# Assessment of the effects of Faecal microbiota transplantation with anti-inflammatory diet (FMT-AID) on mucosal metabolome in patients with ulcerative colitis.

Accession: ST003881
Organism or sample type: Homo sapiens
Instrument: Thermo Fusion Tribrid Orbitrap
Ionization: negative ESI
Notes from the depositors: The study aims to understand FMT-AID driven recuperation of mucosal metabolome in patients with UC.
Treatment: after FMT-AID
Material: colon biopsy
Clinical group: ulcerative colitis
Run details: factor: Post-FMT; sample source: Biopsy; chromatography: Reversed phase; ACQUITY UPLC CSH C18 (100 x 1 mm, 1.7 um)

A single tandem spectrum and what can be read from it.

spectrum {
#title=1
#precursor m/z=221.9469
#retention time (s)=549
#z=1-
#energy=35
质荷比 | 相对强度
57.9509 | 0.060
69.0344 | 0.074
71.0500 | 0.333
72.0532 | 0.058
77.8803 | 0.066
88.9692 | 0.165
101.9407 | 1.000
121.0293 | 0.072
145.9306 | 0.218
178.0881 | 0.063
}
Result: Reads as inorganic or metal-containing ion. (p = 0.80)
